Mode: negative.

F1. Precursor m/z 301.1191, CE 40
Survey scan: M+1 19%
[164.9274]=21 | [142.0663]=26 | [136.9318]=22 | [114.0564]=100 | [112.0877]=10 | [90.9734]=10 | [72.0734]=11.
Ion formula probably C16H17N2O4-. Retention 8.1 min.
Fragment ions: 114.0564 C5H8NO2- (C11H9NO2 lost); 142.0663 C10H8N- (C6H9NO4 lost)

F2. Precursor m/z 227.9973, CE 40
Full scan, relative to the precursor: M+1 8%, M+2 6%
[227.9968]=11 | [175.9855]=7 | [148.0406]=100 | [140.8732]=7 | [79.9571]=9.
C8H6NO5S-; most likely C8H7NO5S as [M-H]-. No structure assigned. Retention 8.1 min.
Fragment ions: 148.0406 C8H6NO2- (SO3 lost); 227.9968 C8H6NO5S- precursor
Ranked candidates for C8H7NO5S [M-H]-: 0.10 (5-hydroxy-1H-indol-6-yl) hydrogen sulfate, O=S(=O)(O)Oc1cc2[nH]ccc2cc1O; 0.07 Cc1nc2cc(S(=O)(=O)O)c(O)cc2o1 (in silico); 0.83 not listed

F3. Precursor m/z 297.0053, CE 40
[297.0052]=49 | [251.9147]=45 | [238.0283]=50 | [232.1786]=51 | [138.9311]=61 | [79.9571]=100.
The ion is C10H10NaO7S-. Another ion of the same compound would help confirm this. Much of the strong signal is not assigned to this ion. Retention 8.1 min.

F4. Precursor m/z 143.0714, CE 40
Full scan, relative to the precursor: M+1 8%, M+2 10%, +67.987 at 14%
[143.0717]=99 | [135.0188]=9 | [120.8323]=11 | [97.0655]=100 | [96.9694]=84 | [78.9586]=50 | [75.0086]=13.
The ion is C7H11O3-. Retention 8.1 min.

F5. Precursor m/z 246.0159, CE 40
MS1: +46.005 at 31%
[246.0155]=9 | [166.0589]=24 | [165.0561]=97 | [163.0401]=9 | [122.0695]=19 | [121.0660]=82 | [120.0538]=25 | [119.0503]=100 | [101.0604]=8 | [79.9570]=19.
Likely 3-(3-Hydroxyphenyl)propionic acid sulfate, O=C(O)CCc1cccc(OS(=O)(=O)O)c1 (C9H10O6S, [M-H]-). Class: Phenylpropanoic acids. What was isolated is the M+1 isotope of that ion. Retention 8.1 min.

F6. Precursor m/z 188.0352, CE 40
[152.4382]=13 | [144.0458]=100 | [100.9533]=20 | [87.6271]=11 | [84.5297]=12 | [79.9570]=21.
C10H6NO3-; most likely C10H7NO3 as [M-H]-. No structure assigned. Retention 8.2 min.
Fragment ions: 144.0458 C9H6NO- (CO2 lost)
Ranked candidates for C10H7NO3 [M-H]-: 0.17 Kynurenic acid, O=C(O)c1cc(=O)c2ccccc2[nH]1; 0.06 alpha-cyano-4-hydroxycinnamic acid, N#CC(=Cc1ccc(O)cc1)C(=O)O; 0.03 2-cyano-3-(3-hydroxyphenyl)-2-propenoic acid, N#CC(=Cc1cccc(O)c1)C(=O)O; 0.74 not listed

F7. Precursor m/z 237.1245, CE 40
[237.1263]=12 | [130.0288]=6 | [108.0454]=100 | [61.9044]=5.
C12H17N2O3-; most likely C12H18N2O3 as [M-H]-. No structure assigned. Retention 8.2 min.
Fragment ions: 108.0454 C6H6NO- (C6H11NO2 lost); 237.1263 C12H17N2O3- precursor

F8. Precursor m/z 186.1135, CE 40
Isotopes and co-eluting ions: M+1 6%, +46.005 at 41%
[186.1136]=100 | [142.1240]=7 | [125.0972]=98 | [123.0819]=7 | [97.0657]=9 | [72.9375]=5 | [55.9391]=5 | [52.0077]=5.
Tentatively 9-amino-9-oxononanoic acid, NC(=O)CCCCCCCC(=O)O (C9H17NO3, [M-H]-). Retention 8.2 min.
Fragment ions: 97.0657 C6H9O- (C3H7NO2 lost); 123.0819 C8H11O- (CH5NO2 lost); 125.0972 C8H13O- (CH3NO2 lost); 142.1240 C8H16NO- (CO2 lost); 186.1136 C9H16NO3- precursor
Ranked candidates for C9H17NO3 [M-H]-: 0.60 9-amino-9-oxononanoic acid, NC(=O)CCCCCCCC(=O)O; 0.04 8-amino-2-methyl-8-oxooctanoic acid, CC(CCCCCC(N)=O)C(=O)O; 0.36 not listed

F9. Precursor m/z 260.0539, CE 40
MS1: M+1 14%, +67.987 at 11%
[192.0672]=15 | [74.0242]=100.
Likely Phenylacetylglycine, O=C(O)CNC(=O)Cc1ccccc1 (C10H11NO3, [M-H+HCOONa]-). Another ion of the same compound would help confirm this. Retention 8.3 min.
Fragment ions: 74.0242 C2H4NO2- glycinate; 192.0672 C10H10NO3- (CHNaO2 lost)

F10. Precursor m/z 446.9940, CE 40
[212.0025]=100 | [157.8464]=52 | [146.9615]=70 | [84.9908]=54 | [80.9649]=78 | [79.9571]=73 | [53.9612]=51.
Reads as inorganic or metal-containing ion. Retention 8.3 min.

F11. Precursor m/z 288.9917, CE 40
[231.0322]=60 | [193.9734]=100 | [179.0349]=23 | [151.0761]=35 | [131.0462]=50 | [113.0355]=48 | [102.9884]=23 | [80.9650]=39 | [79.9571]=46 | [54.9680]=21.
Not annotated. Retention 8.3 min.

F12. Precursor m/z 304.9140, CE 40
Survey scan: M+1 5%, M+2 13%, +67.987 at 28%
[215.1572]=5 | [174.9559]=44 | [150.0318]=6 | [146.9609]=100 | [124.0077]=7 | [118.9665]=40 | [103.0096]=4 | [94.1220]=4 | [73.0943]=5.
Reads as inorganic or metal-containing ion. Retention 8.3 min.

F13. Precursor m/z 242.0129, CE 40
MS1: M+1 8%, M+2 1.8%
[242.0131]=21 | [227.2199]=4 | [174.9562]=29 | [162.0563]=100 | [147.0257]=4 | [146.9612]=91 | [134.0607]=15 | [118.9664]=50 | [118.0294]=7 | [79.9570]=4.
C9H8NO5S-; most likely C9H9NO5S as [M-H]-. No structure assigned. Much of the strong signal is not assigned to this ion. Retention 8.3 min.

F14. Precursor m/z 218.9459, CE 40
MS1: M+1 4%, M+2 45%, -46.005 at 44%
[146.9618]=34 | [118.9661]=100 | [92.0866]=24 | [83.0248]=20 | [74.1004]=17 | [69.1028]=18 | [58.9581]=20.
Reads as inorganic or metal-containing ion. This scan alone may not settle the call. Retention 8.4 min.

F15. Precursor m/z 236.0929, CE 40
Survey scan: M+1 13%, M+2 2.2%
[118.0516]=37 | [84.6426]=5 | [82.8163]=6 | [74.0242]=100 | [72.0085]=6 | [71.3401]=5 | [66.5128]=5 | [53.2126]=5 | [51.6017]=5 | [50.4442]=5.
phenylacetylthreonine, CC(O)C(NC(=O)Cc1ccccc1)C(=O)O; C12H15NO4, [M-H]-. No standard was run. Class: Carboxylic acids and derivatives. Retention 8.4 min.
Fragment ions: 72.0085 C2H2NO2- (C10H12O2 lost); 74.0242 C2H4NO2- glycinate; 118.0516 C4H8NO3- (piece *NC(C(=O)O)C(C)O)
Ranked candidates for C12H15NO4 [M-H]-: 0.92 phenylacetylthreonine, CC(O)C(NC(=O)Cc1ccccc1)C(=O)O; 0.08 not listed

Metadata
Species: Canis lupus familiaris
Acquired on: Thermo Q Exactive Orbitrap
Preparation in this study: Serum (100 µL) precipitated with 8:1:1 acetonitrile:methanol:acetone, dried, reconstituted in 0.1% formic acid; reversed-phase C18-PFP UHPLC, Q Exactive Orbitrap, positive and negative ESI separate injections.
Material: serum
Sample: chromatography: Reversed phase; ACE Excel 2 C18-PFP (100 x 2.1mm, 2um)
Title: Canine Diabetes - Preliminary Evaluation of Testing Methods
